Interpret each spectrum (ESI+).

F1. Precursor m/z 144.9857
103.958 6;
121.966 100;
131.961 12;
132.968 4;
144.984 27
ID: Ion formula probably C5H2N2NaS+. Much of the strong signal is not assigned to this ion. Elutes at 9.6 min.

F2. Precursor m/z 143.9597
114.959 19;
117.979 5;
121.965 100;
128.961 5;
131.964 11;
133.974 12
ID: Reads as inorganic or metal-containing ion. Confidence 0.80. Elutes at 10.3 min.

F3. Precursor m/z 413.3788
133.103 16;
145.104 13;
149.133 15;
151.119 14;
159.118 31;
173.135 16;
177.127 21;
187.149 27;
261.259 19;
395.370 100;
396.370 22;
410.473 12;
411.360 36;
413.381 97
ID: Ion formula probably C29H49O+. Confidence 0.63. Elutes at 9.1 min.
Chance of each structure for C29H48O [M+H]+: 14% Vitamin D5, C=C1CCC(O)CC1=CC=C1CCCC2(C)C1CCC2C(C)CCC(CC)C(C)C | 4% CC(C)C(C)CCC(C)C1CCC2C3=CC=C4C(C)C(O)CCC4(C)C3CCC21C | 82% other
Peak assignments: 149.133 = C11H17+ | 159.118 = C12H15+ | 187.149 = C14H19+ | 261.259 = C19H33+ | 395.370 = C29H47+ loss of H2O | 413.381 = C29H49O+ (precursor)

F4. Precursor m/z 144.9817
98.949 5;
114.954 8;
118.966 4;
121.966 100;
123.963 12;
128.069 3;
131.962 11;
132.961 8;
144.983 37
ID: Reads as inorganic or metal-containing ion. Confidence 0.80. Elutes at 10.2 min.

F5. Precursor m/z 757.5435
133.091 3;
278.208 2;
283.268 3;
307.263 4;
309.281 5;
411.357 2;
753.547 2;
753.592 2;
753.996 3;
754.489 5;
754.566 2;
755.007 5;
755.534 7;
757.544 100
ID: Ion formula probably C40H78NaO11+. Another ion of the same compound would help confirm this. Elutes at 8.8 min.

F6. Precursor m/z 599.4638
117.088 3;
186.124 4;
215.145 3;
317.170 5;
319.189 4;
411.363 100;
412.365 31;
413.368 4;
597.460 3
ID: Ion formula probably C38H63O5+. This scan alone may not settle the call. Confidence 0.89. Elutes at 9.0 min.
Peak assignments: 411.363 = C29H47O+

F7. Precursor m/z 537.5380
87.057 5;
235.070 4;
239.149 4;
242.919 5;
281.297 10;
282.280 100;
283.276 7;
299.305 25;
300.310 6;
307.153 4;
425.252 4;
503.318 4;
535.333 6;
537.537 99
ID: Ion C34H69N2O2+, likely [M+H]+ of C34H68N2O2; structure open. This scan alone may not settle the call. Confidence 0.84. Elutes at 10.4 min.
Chance of each structure for C34H68N2O2 [M+H]+: 31% N-[2-(hexadecanoylamino)ethyl]hexadecanamide, CCCCCCCCCCCCCCCC(=O)NCCNC(=O)CCCCCCCCCCCCCCC | 4% 2-hexyl-N-[2-(2-hexyldecanoylamino)ethyl]decanamide, CCCCCCCCC(CCCCCC)C(=O)NCCNC(=O)C(CCCCCC)CCCCCCCC | 65% other
Peak assignments: 281.297 = C18H37N2+ | 282.280 = C18H36NO+ | 283.276 = C17H35N2O+ | 299.305 = C18H39N2O+ | 537.537 = C34H69N2O2+ (precursor)

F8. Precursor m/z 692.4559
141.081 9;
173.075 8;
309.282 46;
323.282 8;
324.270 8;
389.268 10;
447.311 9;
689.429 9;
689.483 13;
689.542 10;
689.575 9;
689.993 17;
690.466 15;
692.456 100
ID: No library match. Formula: undetermined. Elutes at 9.1 min.

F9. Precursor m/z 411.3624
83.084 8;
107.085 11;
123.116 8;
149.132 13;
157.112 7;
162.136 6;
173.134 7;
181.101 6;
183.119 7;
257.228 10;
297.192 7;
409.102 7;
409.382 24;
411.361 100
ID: The ion is C29H47O+. This scan alone may not settle the call. Elutes at 9.0 min.

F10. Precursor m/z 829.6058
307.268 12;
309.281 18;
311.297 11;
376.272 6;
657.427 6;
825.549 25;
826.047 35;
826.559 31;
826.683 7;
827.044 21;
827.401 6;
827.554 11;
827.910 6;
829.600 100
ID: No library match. Formula: undetermined. Elutes at 9.2 min.

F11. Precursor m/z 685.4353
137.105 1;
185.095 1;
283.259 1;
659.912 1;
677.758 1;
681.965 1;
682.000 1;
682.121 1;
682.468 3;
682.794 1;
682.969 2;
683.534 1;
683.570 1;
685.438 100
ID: The ion is C42H63NaO4P+. Another ion of the same compound would help confirm this. Elutes at 10.0 min.

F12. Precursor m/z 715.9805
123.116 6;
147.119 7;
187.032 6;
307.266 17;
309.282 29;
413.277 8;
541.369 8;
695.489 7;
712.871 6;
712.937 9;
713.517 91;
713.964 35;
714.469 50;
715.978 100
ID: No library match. Formula: undetermined. Low-mass fragments fit 123.116 C9H15+. Elutes at 8.9 min.

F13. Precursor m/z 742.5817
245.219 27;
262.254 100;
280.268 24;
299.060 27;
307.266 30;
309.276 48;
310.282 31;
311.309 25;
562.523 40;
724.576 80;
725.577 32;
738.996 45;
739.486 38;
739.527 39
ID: Likely the lipid HexCer 36:2;O3 (C42H79NO9, [M+H]+). Elutes at 8.9 min.

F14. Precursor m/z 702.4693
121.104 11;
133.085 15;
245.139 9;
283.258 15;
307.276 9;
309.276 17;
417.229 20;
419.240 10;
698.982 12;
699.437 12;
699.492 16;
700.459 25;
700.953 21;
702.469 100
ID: Ion formula probably C37H69NO9P+. Elutes at 8.9 min.

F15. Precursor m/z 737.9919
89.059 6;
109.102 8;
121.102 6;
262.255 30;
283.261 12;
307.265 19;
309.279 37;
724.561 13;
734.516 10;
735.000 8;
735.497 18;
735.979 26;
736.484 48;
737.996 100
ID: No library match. Formula: undetermined. Low-mass fragments fit 121.102 C9H13+, 109.102 C8H13+. Elutes at 8.9 min.

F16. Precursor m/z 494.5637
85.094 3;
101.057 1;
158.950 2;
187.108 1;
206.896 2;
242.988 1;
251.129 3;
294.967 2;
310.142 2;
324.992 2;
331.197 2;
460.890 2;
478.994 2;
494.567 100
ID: Ion formula probably C34H72N+. This scan alone may not settle the call. Elutes at 10.3 min.

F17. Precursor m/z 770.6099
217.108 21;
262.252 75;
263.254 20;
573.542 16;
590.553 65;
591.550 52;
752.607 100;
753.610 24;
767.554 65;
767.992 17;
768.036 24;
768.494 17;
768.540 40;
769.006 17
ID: The ion is C44H84NO9+. This scan alone may not settle the call. Elutes at 9.4 min.

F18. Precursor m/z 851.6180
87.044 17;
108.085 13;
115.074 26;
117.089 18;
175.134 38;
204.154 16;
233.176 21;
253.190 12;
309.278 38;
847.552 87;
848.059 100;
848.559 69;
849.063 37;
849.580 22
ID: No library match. Formula: undetermined. Low-mass fragments fit 87.044 C4H7O2+. Elutes at 8.8 min.

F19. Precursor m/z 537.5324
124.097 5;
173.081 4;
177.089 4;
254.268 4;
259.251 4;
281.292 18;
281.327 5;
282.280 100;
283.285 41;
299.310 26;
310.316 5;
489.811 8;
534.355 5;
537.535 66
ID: Tentatively N-[2-(hexadecanoylamino)ethyl]hexadecanamide, CCCCCCCCCCCCCCCC(=O)NCCNC(=O)CCCCCCCCCCCCCCC or a related isomer (C34H68N2O2, [M+H]+). This scan alone may not settle the call. Confidence 0.56. Elutes at 10.3 min.
Chance of each structure for C34H68N2O2 [M+H]+: 56% N-[2-(hexadecanoylamino)ethyl]hexadecanamide, CCCCCCCCCCCCCCCC(=O)NCCNC(=O)CCCCCCCCCCCCCCC | 44% other
Peak assignments: 282.280 = C18H36NO+ | 537.535 = C34H69N2O2+ (precursor)

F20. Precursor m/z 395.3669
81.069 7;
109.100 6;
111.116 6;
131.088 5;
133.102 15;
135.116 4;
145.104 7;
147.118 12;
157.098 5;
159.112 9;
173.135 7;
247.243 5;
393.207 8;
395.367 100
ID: Ion formula probably C29H47+. Elutes at 8.9 min.

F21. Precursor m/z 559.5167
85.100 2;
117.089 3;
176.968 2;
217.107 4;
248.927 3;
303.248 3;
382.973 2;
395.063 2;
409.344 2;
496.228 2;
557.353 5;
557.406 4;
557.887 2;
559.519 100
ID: Ion formula probably C34H68N2NaO2+. Another ion of the same compound would help confirm this. Elutes at 10.3 min.

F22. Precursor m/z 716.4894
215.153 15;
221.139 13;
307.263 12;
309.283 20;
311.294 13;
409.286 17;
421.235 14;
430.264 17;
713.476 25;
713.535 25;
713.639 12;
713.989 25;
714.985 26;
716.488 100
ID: Ion formula probably C38H71NO9P+. This scan alone may not settle the call. Elutes at 9.3 min.

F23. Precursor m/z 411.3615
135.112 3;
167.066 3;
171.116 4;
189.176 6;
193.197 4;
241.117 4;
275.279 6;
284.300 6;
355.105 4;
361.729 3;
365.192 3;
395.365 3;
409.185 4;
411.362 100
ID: Ion formula probably C29H47O+. This scan alone may not settle the call. Elutes at 9.5 min.

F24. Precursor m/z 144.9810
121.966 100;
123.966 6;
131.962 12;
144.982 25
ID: Reads as inorganic or metal-containing ion. Confidence 0.80. Elutes at 9.8 min.

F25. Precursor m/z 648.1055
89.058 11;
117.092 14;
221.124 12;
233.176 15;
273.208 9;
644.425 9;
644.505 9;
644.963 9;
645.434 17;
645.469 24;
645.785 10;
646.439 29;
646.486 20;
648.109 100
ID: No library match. Formula: undetermined. Low-mass fragments fit 117.092 C6H13O2+. Elutes at 9.3 min.
